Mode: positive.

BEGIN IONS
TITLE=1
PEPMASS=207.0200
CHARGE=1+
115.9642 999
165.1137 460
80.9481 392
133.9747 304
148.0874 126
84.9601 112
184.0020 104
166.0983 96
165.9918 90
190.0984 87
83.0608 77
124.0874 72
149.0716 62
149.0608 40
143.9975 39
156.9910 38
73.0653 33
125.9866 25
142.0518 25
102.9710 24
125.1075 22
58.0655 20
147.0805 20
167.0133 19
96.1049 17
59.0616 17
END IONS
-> Formula: undetermined. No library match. Eluted at 1180 s.

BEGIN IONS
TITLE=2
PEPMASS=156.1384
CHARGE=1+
58.0657 999 C3H8N+
156.1383 281 precursor
115.9644 151
83.0494 71 C5H7O+
133.9749 48
74.9379 24
113.1073 24
96.0810 21
98.0600 20
72.0812 18
60.0450 17
73.0761 15
59.0610 14
70.0656 12
113.0573 12
55.0548 11
END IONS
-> Tentatively Triacetonamine, CC1(C)CC(=O)CC(C)(C)N1 or a related isomer (C9H17NO, [M+H]+). (p = 0.65). Eluted at 1181 s.
Ranked candidates for C9H17NO [M+H]+: Triacetonamine, CC1(C)CC(=O)CC(C)(C)N1: 40%; 1-ethyl-2,2-dimethylpiperidin-4-one, CCN1CCC(=O)CC1(C)C: 4%; other: 56%

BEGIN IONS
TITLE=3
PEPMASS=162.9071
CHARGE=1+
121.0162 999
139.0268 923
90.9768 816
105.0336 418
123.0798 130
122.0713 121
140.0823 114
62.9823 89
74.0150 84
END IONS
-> Formula: undetermined. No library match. Eluted at 1181 s.

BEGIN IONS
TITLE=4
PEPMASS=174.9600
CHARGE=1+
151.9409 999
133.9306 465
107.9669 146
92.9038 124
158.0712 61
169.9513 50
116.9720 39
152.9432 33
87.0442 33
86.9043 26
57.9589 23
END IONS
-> Reads as inorganic or metal-containing ion. (p = 0.80). Eluted at 1181 s.

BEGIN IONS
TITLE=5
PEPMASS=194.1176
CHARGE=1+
194.1178 999 precursor
135.0442 502 C8H7O2+
58.0656 151 C3H8N+
116.9681 52
89.0599 22
107.0491 22 C7H7O+
136.0480 19
135.1169 10
99.0556 9
135.0920 8
END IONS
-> [M]+ of C11H16NO2; best candidate, uncertain: (4-carboxyphenyl)methyl-trimethylazanium, C[N+](C)(C)Cc1ccc(C(=O)O)cc1. (p = 0.57). Eluted at 1183 s.
Ranked candidates for C11H16NO2 [M]+: (4-carboxyphenyl)methyl-trimethylazanium, C[N+](C)(C)Cc1ccc(C(=O)O)cc1: 57%; (3-carboxyphenyl)methyl-trimethylazanium, C[N+](C)(C)Cc1cccc(C(=O)O)c1: 6%; other: 37%

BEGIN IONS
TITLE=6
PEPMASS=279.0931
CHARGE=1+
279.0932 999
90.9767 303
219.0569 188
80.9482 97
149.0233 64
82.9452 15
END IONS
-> Best ion formula, uncertain: C18H16OP+. A better scan would help confirm this. Eluted at 1184 s.

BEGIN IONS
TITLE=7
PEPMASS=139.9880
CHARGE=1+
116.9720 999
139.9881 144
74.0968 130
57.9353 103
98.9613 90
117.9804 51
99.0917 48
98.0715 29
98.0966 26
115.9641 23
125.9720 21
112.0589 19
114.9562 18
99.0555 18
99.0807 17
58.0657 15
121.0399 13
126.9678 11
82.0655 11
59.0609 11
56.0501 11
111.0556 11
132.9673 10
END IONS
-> Reads as nickel adduct ion (NiC4H6N2+). (p = 0.60). Eluted at 1184 s.

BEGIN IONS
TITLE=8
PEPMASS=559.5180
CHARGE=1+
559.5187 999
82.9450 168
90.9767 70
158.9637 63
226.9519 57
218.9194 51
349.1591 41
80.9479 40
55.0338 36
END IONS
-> The ion is C34H68N2NaO2+. This ion alone may not settle the call. Eluted at 1185 s.

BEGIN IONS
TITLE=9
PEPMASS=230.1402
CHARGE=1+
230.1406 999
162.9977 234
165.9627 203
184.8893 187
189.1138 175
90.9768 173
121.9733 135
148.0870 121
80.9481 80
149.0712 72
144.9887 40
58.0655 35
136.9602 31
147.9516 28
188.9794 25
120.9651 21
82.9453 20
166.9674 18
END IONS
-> Best ion formula, uncertain: C12H16N5+. The call may need more than this one scan. Eluted at 1187 s.

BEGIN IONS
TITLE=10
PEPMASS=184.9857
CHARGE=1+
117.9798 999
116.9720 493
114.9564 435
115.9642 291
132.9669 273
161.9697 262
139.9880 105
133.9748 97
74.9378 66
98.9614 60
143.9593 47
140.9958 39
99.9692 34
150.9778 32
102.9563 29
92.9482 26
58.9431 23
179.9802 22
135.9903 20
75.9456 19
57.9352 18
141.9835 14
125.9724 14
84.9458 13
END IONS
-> Reads as inorganic or metal-containing ion. (p = 0.80). Eluted at 1189 s.

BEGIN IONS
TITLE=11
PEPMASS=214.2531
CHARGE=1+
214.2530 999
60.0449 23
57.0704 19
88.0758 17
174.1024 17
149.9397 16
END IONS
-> The ion is C14H32N+. Eluted at 1189 s.

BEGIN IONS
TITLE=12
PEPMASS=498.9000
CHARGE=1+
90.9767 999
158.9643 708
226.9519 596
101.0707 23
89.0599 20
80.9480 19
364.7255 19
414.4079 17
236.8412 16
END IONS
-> Reads as salt cluster ion (C7H3O10F6Na6+). (p = 0.96). Eluted at 1191 s.

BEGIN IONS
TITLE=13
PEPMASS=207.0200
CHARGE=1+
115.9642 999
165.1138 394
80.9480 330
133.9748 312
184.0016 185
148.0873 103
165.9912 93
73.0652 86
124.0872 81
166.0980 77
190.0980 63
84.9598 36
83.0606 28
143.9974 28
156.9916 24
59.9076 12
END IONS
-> Formula: undetermined. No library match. Eluted at 1191 s.

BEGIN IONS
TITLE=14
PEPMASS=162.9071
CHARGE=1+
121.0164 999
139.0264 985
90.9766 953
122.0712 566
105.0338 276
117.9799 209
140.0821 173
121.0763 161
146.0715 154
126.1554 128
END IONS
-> Formula: undetermined. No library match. Eluted at 1192 s.

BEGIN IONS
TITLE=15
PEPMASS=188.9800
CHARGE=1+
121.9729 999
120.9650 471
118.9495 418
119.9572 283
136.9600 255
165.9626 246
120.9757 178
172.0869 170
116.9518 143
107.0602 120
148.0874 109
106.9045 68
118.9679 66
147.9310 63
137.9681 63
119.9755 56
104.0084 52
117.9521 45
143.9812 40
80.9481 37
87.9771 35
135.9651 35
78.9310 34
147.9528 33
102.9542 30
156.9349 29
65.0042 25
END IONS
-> Reads as inorganic or metal-containing ion. (p = 0.80). Eluted at 1192 s.

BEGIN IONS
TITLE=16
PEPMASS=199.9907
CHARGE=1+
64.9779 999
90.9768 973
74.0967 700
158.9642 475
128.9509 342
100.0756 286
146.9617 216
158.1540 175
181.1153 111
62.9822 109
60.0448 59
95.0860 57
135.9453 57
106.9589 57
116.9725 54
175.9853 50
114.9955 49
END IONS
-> Reads as inorganic or metal-containing ion. (p = 0.80). Eluted at 1192 s.

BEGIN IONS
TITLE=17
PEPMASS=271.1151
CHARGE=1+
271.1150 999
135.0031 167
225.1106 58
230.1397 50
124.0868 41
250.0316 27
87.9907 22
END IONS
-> Precursor loses CH2O2 to 225.1106. Low-mass fragments fit 124.0868 C6H10N3+. Formula: undetermined. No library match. Eluted at 1192 s.

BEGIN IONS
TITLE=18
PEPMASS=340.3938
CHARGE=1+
340.3946 999 precursor
57.0703 106 C4H9+
71.0859 31 C5H11+
284.2962 25
90.9766 19
79.0523 14
52.0345 13
86.0324 13
82.9451 12
END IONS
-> Best ion formula, uncertain: C23H50N+. (p = 0.72). Eluted at 1193 s.

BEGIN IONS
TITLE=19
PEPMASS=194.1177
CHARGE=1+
194.1177 999 precursor
135.0442 515 C8H7O2+
58.0656 175 C3H8N+
116.9680 63
89.0599 33
107.0490 21 C7H7O+
136.0473 16
138.0662 10
135.1168 9
112.0503 9
END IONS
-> [M]+ of C11H16NO2; best candidate, uncertain: (4-carboxyphenyl)methyl-trimethylazanium, C[N+](C)(C)Cc1ccc(C(=O)O)cc1. (p = 0.57). Eluted at 1194 s.
Ranked candidates for C11H16NO2 [M]+: (4-carboxyphenyl)methyl-trimethylazanium, C[N+](C)(C)Cc1ccc(C(=O)O)cc1: 57%; (3-carboxyphenyl)methyl-trimethylazanium, C[N+](C)(C)Cc1cccc(C(=O)O)c1: 6%; other: 37%

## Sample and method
Instrument: Q-Exactive plus
Sample metadata: material: NIH standard mixture; dose: concentration level 1; run type: standard; method: MS1 resolution 35K, TOP4
Project: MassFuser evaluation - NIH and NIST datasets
